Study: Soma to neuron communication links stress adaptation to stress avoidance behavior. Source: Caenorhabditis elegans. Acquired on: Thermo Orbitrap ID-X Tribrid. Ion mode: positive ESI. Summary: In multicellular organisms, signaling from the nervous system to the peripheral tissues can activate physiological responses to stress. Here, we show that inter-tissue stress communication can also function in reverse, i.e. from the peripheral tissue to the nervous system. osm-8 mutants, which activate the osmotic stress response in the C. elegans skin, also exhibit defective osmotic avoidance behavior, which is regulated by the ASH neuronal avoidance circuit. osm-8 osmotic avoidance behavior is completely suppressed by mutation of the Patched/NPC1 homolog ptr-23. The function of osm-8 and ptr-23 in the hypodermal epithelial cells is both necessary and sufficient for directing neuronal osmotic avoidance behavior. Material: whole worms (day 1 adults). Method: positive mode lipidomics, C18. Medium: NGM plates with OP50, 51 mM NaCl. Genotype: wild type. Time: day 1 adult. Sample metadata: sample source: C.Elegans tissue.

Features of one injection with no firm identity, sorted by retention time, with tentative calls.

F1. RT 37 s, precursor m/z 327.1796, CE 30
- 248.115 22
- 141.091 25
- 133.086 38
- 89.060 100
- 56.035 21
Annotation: Ion formula probably C17H27O6+. Another ion of the same compound would help confirm this. The spectrum may be mixed.
Peaks:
  89.060 = C4H9O2+
  133.086 = C6H13O3+ loss of C11H14O3
  141.091 = C8H13O2+ loss of C9H14O4

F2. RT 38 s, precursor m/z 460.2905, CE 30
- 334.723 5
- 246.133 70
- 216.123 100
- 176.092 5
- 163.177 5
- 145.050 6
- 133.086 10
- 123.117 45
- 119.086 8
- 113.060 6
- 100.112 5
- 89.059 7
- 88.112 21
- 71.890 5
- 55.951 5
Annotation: Candidate ion formulas, none certain: C23H42NO8+ (score 0.86, explains 74%). Under C23H42NO8+: fragment formulas: 246.133 C11H20NO5+, 216.123 C10H18NO4+, 176.092 C7H14NO4+, 145.050 C6H9O4+, 133.086 C6H13O3+, 123.117 C9H15+, 119.086 C9H11+, 113.060 C6H9O2+, 89.059 C4H9O2+. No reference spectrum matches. The spectrum may be mixed.

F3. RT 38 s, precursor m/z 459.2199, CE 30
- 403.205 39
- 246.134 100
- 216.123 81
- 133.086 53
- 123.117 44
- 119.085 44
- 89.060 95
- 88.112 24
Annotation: Fragments with one fitting formula: 133.086 C6H13O3+, 123.117 C9H15+, 119.085 C9H11+, 89.060 C4H9O2+, 88.112 C5H14N+. No formula scored well. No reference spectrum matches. The spectrum may be mixed.

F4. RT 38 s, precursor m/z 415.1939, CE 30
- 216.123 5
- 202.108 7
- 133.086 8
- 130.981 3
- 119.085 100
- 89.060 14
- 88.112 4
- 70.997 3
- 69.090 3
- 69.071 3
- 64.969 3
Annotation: Fragments with one fitting formula: 133.086 C6H13O3+, 119.085 C9H11+, 89.060 C4H9O2+. No formula scored well. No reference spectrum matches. The spectrum may be mixed.

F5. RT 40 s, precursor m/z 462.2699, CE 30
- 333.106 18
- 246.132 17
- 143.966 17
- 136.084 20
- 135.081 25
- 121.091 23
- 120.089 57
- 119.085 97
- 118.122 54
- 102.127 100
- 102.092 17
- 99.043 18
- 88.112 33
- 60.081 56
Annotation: Fragments with one fitting formula: 119.085 C9H11+, 118.122 C6H16NO+, 102.127 C6H16N+, 88.112 C5H14N+, 60.081 C3H10N+. No formula scored well. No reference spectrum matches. The spectrum may be mixed.

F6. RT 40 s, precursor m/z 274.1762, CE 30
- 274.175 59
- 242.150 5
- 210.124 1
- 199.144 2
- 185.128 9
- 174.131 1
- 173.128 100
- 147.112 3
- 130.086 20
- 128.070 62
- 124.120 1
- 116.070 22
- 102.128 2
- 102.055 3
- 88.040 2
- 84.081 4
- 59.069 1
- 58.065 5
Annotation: Ion formula probably C12H24N3O4+.
Peaks:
  58.065 = C3H8N+
  84.081 = C5H10N+ loss of C7H14N2O4
  116.070 = C5H10NO2+ loss of C7H14N2O2
  128.070 = C6H10NO2+ loss of C6H14N2O2
  130.086 = C6H12NO2+ loss of C6H12N2O2
  173.128 = C8H17N2O2+ loss of C4H7NO2
  185.128 = C9H17N2O2+ loss of C3H7NO2
  242.150 = C11H20N3O3+ loss of CH4O
  274.175 = C12H24N3O4+ precursor

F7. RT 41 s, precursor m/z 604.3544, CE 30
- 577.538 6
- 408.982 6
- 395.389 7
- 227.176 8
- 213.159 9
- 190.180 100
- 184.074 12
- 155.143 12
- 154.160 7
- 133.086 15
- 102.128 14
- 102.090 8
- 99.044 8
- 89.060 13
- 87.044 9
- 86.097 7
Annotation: Fragments with one fitting formula: 155.143 C10H19O+, 133.086 C6H13O3+, 102.128 C6H16N+, 99.044 C5H7O2+, 89.060 C4H9O2+, 87.044 C4H7O2+, 86.097 C5H12N+. No formula scored well. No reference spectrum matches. The spectrum may be mixed.

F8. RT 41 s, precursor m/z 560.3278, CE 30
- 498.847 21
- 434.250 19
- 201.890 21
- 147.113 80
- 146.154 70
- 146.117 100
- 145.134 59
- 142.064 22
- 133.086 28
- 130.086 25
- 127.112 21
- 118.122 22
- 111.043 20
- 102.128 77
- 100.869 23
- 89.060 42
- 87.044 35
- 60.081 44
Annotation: Ion formula probably C24H50NO13+. This spectrum alone may not be enough to confirm it. The spectrum may be mixed.
Peaks:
  87.044 = C4H7O2+
  89.060 = C4H9O2+
  111.043 = C6H7O2+
  127.112 = C8H15O+
  133.086 = C6H13O3+

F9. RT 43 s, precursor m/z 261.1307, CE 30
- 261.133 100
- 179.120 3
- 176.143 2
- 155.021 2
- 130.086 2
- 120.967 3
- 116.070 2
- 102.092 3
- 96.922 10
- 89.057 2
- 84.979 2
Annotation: Fragments with one fitting formula: 130.086 C6H12NO2+, 116.070 C5H10NO2+. No formula scored well. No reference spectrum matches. The spectrum may be mixed.

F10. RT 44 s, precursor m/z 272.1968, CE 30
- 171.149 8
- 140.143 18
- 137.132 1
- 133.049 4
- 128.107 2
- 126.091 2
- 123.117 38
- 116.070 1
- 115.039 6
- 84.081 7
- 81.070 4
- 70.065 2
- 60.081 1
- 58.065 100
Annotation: Candidate ion formulas, none certain: C13H26N3O3+ (score 0.90, explains 95%). The first would be C13H25N3O3 as [M+H]+. Under C13H26N3O3+: fragments: 171.149 C9H19N2O+, 140.143 C9H18N+, 123.117 C9H15+, 115.039 C5H7O3+, 84.081 C5H10N+, 58.065 C3H8N+. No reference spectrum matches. The spectrum may be mixed.

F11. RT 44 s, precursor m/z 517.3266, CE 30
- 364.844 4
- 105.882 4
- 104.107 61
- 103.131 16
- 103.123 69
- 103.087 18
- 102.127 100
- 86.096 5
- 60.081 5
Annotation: Candidate ion formulas, none certain: C29H45N2O6+ (score 0.75, explains 82%). Under C29H45N2O6+: main product ions: 104.107 C5H14NO+, 103.123 C5H15N2+, 103.087 C4H11N2O+, 102.127 C6H16N+, 86.096 C5H12N+, 60.081 C3H10N+. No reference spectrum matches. The spectrum may be mixed.

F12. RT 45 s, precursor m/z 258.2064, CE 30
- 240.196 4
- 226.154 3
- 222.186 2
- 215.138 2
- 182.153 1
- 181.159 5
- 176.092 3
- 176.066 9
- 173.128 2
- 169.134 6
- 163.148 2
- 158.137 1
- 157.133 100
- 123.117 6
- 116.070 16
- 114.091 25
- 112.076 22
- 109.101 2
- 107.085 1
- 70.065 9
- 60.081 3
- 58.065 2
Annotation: Ion formula probably C14H28NO3+. A better scan would help confirm this. The spectrum may be mixed.

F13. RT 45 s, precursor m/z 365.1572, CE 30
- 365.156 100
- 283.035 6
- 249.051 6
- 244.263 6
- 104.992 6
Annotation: Ion formula probably C14H30KO8+. Another ion of the same compound would help confirm this.

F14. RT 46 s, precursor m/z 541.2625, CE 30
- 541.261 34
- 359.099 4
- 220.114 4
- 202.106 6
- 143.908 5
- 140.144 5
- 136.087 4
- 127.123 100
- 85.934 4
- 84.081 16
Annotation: Fragments with one fitting formula: 127.123 C7H15N2+, 84.081 C5H10N+. No formula scored well. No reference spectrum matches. The spectrum may be mixed.

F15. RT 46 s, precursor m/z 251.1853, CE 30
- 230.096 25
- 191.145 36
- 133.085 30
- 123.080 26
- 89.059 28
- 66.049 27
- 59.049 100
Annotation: Fragments with one fitting formula: 133.085 C6H13O3+, 89.059 C4H9O2+, 59.049 C3H7O+. No formula scored well. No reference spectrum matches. The spectrum may be mixed.

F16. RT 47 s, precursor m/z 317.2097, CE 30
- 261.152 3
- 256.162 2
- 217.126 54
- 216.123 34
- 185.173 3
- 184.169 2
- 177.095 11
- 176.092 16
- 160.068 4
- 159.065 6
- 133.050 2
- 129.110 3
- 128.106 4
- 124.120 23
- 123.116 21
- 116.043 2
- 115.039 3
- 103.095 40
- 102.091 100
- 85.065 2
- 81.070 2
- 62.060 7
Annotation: Fragments with one fitting formula: 123.116 C9H15+, 102.091 C5H12NO+, 62.060 C2H8NO+. No formula scored well. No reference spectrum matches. The spectrum may be mixed.

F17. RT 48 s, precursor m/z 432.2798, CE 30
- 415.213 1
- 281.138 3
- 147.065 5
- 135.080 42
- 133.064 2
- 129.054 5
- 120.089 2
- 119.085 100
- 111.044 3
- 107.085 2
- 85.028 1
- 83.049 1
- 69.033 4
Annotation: [M+NH4]+ of C18H38O10, probably Nonaethylene glycol, OCCOCCOCCOCCOCCOCCOCCOCCOCCO. Class: Organooxygen compounds. A better scan would help confirm this.
Peaks:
  69.033 = C4H5O+
  119.085 = C9H11+
  129.054 = C6H9O3+
  135.080 = C9H11O+
  147.065 = C6H11O4+
Structure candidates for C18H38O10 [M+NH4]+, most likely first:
  Nonaethylene glycol, OCCOCCOCCOCCOCCOCCOCCOCCOCCO 83%
  something else 17%

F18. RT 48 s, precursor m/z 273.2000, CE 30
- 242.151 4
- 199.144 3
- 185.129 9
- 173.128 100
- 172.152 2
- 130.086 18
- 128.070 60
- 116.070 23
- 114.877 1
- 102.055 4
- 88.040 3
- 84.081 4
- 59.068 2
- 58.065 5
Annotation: No formula scored well. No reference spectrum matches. The spectrum may be mixed.

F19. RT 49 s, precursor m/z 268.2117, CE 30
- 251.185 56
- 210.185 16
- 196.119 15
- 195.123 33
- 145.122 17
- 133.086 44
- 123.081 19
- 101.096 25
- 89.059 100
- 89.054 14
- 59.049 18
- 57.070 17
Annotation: Precursor loses NH3 to 251.185. Fragments with one fitting formula: 59.049 C3H7O+. No formula scored well. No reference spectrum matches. The spectrum may be mixed.

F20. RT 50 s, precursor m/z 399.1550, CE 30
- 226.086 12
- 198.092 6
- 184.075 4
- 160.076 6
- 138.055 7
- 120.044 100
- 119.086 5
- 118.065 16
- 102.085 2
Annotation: [M+H]+ of C21H22N2O6; best candidate, uncertain: Nc1ccccc1C(=O)OCC1OC(n2ccc3ccccc32)C(O)C(O)C1O.
Peaks:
  118.065 = C8H8N+
  119.086 = C9H11+
  120.044 = C7H6NO+
  138.055 = C7H8NO2+
  160.076 = C10H10NO+
  184.075 = C12H10NO+
  198.092 = C13H12NO+
  226.086 = C14H12NO2+ loss of C7H11NO4
Structure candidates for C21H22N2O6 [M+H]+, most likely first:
  Nc1ccccc1C(=O)OCC1OC(n2ccc3ccccc32)C(O)C(O)C1O 66%
  something else 34%

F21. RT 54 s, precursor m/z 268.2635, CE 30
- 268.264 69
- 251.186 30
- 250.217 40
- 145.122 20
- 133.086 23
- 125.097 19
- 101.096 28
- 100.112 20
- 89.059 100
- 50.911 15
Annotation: Fragments with one fitting formula: 101.096 C6H13O+. No formula scored well. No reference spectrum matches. The spectrum may be mixed.

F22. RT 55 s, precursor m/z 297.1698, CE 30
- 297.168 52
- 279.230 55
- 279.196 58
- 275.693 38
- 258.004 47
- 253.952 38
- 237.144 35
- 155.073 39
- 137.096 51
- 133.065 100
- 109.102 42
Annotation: Ion formula probably C16H25O5+. This spectrum alone may not be enough to confirm it. The spectrum may be mixed.
